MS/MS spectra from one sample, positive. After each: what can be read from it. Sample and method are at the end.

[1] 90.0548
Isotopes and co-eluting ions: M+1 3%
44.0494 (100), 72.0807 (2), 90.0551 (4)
Mass differences fit CH2O2 to 44.0494. Ion C3H8NO2+, likely [M+H]+ of C3H7NO2; structure open. Class: Carboxylic acids and derivatives. Eluted at 11.3 min. Energy setting: 50.
Possible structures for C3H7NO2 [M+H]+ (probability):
Alanine, CC(N)C(=O)O (26%)
Sarcosine, CNCC(=O)O (13%)
other (61%)

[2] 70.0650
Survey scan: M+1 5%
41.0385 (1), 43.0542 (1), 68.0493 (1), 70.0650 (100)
Mass differences fit HCN to 43.0542. Peaks explained: 43.0542 C3H7+, 41.0385 C3H5+. Ion formula C4H8N+; adduct and structure open. May be an in-source fragment. Eluted at 11.4 min. Energy setting: 50.

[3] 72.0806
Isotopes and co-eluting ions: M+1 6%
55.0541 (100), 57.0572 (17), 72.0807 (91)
Mass differences fit NH3 to 55.0541. Ion formula C4H10N+; adduct and structure open. May be an in-source fragment. Eluted at 11.4 min. Energy setting: 50.

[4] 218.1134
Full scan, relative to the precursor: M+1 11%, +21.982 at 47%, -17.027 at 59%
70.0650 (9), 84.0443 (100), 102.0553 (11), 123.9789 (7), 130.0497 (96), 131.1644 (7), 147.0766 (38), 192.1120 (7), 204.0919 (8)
Fragments: 147.0766 C5H11N2O3+, 130.0497 C5H8NO3+, 84.0443 C4H6NO+. Likely Alanyl-l-glutamine, CC(N)C(=O)NC(CCC(N)=O)C(=O)O or a close isomer (C8H15N3O4, [M+H]+). Class: Carboxylic acids and derivatives. Eluted at 11.4 min. Energy setting: 50.
Possible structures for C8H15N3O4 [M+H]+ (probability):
Alanyl-l-glutamine, CC(N)C(=O)NC(CCC(N)=O)C(=O)O (73%)
other (27%)

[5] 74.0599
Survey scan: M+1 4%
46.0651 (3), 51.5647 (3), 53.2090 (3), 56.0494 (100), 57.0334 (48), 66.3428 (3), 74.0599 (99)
Mass differences fit NH3 to 57.0334, H2O to 56.0494. Fragments: 57.0334 C3H5O+, 56.0494 C3H6N+. Ion C3H8NO+, likely [M+H]+ of C3H7NO; structure open. Eluted at 11.4 min. Energy setting: 50.
Possible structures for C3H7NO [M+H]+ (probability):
Aminoacetone, CC(=O)CN (39%)
Propanamide, CCC(N)=O (9%)
2-aminoprop-2-en-1-ol, C=C(N)CO (3%)
other (49%)

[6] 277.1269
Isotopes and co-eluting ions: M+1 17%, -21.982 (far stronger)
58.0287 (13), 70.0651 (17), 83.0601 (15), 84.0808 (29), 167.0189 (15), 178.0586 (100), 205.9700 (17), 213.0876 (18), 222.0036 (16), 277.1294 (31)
Main product ions: 178.0586 C6H9N3NaO2+, 84.0808 C5H10N+, 83.0601 C4H7N2+, 70.0651 C4H8N+. Tentative composition C11H18N4NaO3+. Eluted at 11.4 min. Energy setting: 50.

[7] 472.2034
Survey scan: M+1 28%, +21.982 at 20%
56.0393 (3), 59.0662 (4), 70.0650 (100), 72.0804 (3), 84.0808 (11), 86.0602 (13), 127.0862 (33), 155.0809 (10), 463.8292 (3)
Main product ions: 127.0862 C6H11N2O+, 86.0602 C4H8NO+, 84.0808 C5H10N+, 70.0650 C4H8N+. Ion C19H30N5O9+, likely [M+H]+ of C19H29N5O9; structure open. Eluted at 11.3 min. Energy setting: 50.

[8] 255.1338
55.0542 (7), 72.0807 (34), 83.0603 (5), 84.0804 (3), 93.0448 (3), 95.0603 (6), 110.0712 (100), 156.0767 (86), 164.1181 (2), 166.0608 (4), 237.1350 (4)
Fragments with one fitting formula: 110.0712 C5H8N3+, 72.0807 C4H10N+, 55.0542 C4H7+. No formula scored well. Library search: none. The spectrum may be mixed. Eluted at 11.4 min. Energy setting: 50.

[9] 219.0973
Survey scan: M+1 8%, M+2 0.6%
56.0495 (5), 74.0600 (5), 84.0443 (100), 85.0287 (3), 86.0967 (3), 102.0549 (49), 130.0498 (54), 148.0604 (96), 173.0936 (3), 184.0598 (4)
Peaks explained: 148.0604 C5H10NO4+, 130.0498 C5H8NO3+, 84.0443 C4H6NO+. Likely Alanine glutamate, CC(N)C(=O)NC(CCC(=O)O)C(=O)O or a close isomer (C8H14N2O5, [M+H]+). Class: Carboxylic acids and derivatives. Eluted at 11.4 min. Energy setting: 50.
Possible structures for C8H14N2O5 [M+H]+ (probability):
Alanine glutamate, CC(N)C(=O)NC(CCC(=O)O)C(=O)O (82%)
other (18%)

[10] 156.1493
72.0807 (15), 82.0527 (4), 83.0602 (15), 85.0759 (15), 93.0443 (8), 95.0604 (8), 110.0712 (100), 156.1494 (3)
Assigned ions: 85.0759 C4H9N2+, 83.0602 C4H7N2+, 72.0807 C4H10N+. Ion C8H18N3+, likely [M+H]+ of C8H17N3; structure open. Some main peaks are unassigned, so the spectrum may be mixed. The spectrum may be mixed. Eluted at 11.3 min. Energy setting: 50.

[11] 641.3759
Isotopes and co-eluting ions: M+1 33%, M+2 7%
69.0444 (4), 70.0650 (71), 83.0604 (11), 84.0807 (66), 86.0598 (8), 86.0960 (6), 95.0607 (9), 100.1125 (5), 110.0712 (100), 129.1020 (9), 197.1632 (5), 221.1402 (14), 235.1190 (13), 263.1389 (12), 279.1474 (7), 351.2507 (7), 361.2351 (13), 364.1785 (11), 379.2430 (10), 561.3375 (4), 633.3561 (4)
[M+H]+ of C32H48N8O6; a weak lead is CCC(C)C(NC(=O)C(N)CCCCN)C(=O)NC(Cc1cnc[nH]1)C(=O)N1CCCC1C(=O)NC(Cc1ccccc1)C(=O)O or something close to it. Class: Polypeptides. Eluted at 11.4 min. Energy setting: 50.
Possible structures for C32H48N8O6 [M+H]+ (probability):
CCC(C)C(NC(=O)C(N)CCCCN)C(=O)NC(Cc1cnc[nH]1)C(=O)N1CCCC1C(=O)NC(Cc1ccccc1)C(=O)O (24%)
CC(C)CC(NC(=O)C(N)CCCCN)C(=O)NC(Cc1cnc[nH]1)C(=O)N1CCCC1C(=O)NC(Cc1ccccc1)C(=O)O (in silico) (4%)
other (72%)

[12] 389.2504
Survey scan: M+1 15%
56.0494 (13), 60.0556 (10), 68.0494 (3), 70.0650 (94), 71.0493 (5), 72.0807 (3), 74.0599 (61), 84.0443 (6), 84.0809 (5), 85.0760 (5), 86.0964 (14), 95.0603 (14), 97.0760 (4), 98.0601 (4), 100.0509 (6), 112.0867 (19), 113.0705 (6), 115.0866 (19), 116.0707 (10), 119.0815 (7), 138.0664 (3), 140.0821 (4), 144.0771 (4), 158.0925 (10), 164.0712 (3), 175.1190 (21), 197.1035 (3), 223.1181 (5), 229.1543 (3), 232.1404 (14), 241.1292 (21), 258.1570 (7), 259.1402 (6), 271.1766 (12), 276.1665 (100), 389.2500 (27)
Assigned ions: 276.1665 C10H22N5O4+, 70.0650 C4H8N+. [M+H]+ of C16H32N6O5; a weak lead is threonylisoleucylarginine, CCC(C)C(NC(=O)C(N)C(C)O)C(=O)NC(CCCN=C(N)N)C(=O)O or something close to it. Class: Polypeptides. Eluted at 11.3 min. Energy setting: 50.

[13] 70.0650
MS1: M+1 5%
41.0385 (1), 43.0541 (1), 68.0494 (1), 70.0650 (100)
Mass differences fit HCN to 43.0541. Fragments: 43.0541 C3H7+, 41.0385 C3H5+. Ion formula C4H8N+; adduct and structure open. May be an in-source fragment. Eluted at 11.4 min. Energy setting: 50.

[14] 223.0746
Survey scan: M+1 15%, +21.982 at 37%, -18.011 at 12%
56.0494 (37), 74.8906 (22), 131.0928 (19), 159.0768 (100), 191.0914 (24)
Ion C7H15N2O4S+, likely [M+H]+ of C7H14N2O4S; structure open. Class: Carboxylic acids and derivatives. Eluted at 11.3 min. Energy setting: 50.
Possible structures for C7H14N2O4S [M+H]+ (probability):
2-[[(2S)-2-amino-4-methylsulfinylbutanoyl]amino]acetic acid, CS(=O)CCC(N)C(=O)NCC(=O)O (in silico) (10%)
CS(=O)CCC(NC(=O)CN)C(=O)O (in silico) (3%)
other (87%)

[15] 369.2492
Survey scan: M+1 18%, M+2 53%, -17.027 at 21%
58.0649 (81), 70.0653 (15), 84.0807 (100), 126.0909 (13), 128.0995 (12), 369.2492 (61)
Main product ions: 84.0807 C5H10N+, 70.0653 C4H8N+, 58.0649 C3H8N+. Tentative composition C18H33N4O4+. Eluted at 11.3 min. Energy setting: 50.

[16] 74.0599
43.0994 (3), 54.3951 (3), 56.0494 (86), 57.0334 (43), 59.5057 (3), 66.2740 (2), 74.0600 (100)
Mass differences fit NH3 to 57.0334, H2O to 56.0494. Assigned ions: 57.0334 C3H5O+, 56.0494 C3H6N+. Ion C3H8NO+, likely [M+H]+ of C3H7NO; structure open. Eluted at 11.3 min. Energy setting: 50.
Possible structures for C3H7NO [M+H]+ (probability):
Aminoacetone, CC(=O)CN (39%)
Propanamide, CCC(N)=O (9%)
2-aminoprop-2-en-1-ol, C=C(N)CO (3%)
other (49%)

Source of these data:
Organism: Escherichia coli
Acquired on: Thermo Orbitrap Exploris 240
Material: culture supernatant
Time: 4 h
Strain: clinical isolate
Dose: 4x MIC
Title: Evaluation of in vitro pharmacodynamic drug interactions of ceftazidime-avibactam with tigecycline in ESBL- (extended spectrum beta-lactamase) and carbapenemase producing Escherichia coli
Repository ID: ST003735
